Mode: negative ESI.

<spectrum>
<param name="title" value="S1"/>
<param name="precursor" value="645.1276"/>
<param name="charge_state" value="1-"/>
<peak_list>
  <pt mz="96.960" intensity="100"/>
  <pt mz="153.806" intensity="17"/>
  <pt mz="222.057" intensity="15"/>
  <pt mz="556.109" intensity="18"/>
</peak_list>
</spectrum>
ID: Reads as inorganic or metal-containing ion. It comes off at 318 s. Energy setting: 30.

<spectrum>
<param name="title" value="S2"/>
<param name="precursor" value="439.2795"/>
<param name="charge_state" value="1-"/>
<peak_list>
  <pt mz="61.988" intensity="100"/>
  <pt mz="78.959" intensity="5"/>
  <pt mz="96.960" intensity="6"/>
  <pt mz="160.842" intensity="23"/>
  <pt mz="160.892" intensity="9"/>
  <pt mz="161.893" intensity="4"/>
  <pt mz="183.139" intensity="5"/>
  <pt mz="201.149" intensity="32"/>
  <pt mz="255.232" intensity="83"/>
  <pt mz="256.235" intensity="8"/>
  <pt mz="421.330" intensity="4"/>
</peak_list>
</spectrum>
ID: Ranked ion formulas (unconfirmed): C23H39N2O6-, score 0.55. Assuming C23H39N2O6-: assigned ions: 255.232 C16H31O2-, 201.149 C11H21O3-. It comes off at 310 s. Energy setting: 30.

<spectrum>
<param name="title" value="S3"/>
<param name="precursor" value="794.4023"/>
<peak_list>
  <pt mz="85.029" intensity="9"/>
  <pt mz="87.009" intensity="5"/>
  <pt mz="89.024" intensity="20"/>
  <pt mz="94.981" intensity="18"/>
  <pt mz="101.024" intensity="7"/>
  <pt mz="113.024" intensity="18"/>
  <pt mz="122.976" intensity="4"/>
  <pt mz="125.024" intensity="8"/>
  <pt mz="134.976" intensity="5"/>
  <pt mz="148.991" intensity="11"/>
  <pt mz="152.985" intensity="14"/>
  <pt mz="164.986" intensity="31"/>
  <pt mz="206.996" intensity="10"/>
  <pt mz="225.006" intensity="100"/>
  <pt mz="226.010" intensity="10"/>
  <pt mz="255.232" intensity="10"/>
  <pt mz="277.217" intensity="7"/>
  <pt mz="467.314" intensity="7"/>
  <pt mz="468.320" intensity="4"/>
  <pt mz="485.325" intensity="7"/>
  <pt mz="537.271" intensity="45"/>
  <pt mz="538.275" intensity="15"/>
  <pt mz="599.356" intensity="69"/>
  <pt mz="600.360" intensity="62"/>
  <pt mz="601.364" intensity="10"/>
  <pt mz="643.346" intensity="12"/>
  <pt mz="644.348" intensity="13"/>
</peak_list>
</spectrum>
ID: Small ions: 125.024 C6H5O3-, 113.024 C5H5O3-, 101.024 C4H5O3-, 89.024 C3H5O3-, 85.029 C4H5O2-. Often a marker: 113.024 (hexuronic acid or hexose fragment), 89.024 (lactate); isomers are possible. The spectrum may be mixed. It comes off at 306 s. Energy setting: 30.

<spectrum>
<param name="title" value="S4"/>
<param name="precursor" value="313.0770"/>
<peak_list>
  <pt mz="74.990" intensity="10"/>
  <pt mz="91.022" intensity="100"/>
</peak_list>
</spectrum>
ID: Ranked ion formulas (unconfirmed): C14H18ClN2O2S-, score 0.45; C11H21O6S2-, score 0.11. It comes off at 307 s. Energy setting: 30.

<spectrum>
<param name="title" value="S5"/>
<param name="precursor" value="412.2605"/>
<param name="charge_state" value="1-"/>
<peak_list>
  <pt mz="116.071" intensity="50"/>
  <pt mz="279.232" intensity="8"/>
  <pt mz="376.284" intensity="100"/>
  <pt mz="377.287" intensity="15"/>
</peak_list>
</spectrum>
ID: Ion C23H39ClNO3-, likely [M+Cl]- of C23H39NO3; structure open. It comes off at 310 s. Energy setting: 30.
Peak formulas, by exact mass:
- 116.071 C5H10NO2-
- 279.232 C18H31O2-
- 376.284 C23H38NO3-

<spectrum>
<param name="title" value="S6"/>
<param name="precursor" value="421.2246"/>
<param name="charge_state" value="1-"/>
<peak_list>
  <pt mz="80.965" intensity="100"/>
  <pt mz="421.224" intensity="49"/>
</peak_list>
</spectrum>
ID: Ion C20H37O7S-, likely [M-H]- of C20H38O7S; structure open. A better scan would help confirm this. It comes off at 309 s. Energy setting: 30.
Peak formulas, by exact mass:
- 80.965 HO3S-
- 421.224 C20H37O7S- (precursor)
Candidates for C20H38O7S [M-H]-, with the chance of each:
- Docusate, CCCCC(CC)COC(=O)CC(C(=O)OCC(CC)CCCC)S(=O)(=O)O: 0.30
- 1,4-dioctoxy-1,4-dioxobutane-2-sulfonic acid, CCCCCCCCOC(=O)CC(C(=O)OCCCCCCCC)S(=O)(=O)O: 0.11
- CC(COC(=O)CC(C(=O)OCC(C)CC(C)(C)C)S(=O)(=O)O)CC(C)(C)C: 0.07
- 3,4-bis(2-ethylhexoxy)-1,4-dioxobutane-1-sulfonic acid, CCCCC(CC)COC(=O)C(CC(=O)S(=O)(=O)O)OCC(CC)CCCC: 0.06
- 1,4-bis(6-methylheptoxy)-1,4-dioxobutane-2-sulfonic acid, CC(C)CCCCCOC(=O)CC(C(=O)OCCCCCC(C)C)S(=O)(=O)O: 0.03
- not listed: 0.43

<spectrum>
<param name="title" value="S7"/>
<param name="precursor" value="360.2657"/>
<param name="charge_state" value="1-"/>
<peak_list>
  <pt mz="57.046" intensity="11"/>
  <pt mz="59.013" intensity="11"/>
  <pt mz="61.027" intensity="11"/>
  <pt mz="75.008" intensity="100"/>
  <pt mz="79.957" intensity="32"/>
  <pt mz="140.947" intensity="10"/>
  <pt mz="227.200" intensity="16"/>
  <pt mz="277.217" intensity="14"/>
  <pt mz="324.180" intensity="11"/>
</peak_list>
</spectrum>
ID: Small ions: 75.008 C2H3O3-, 59.013 C2H3O2-, 57.046 C2H5N2-. It comes off at 308 s. Energy setting: 30.

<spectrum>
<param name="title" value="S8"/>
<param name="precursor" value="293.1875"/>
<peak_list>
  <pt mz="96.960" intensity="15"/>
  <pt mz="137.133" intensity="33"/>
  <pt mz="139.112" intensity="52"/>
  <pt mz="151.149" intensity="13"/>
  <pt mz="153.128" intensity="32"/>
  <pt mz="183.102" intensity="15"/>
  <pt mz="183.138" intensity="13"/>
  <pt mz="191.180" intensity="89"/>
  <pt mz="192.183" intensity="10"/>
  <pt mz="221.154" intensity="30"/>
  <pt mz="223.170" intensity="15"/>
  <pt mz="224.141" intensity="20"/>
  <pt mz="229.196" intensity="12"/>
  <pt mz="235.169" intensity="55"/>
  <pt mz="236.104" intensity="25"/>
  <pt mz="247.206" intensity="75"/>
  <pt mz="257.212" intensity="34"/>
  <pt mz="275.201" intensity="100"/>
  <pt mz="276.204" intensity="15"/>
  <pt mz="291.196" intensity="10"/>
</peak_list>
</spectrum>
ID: The ion is C15H30ClO3-. This ion alone may not settle the call. The spectrum may be mixed. It comes off at 313 s. Energy setting: 30.

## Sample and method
Sample origin: Medicago sativa (alfalfa silage)
Mass spectrometer: Thermo Orbitrap Exploris 120
This injection: method: negative mode; treatment: no inoculation (water spray control); material: alfalfa silage; factor: No inoculation; sample source: CK Silage; chromatography: Reversed phase; Phenomenex Kinetex HILIC (50 x 2.1 mm, 2.6 μm)
Project: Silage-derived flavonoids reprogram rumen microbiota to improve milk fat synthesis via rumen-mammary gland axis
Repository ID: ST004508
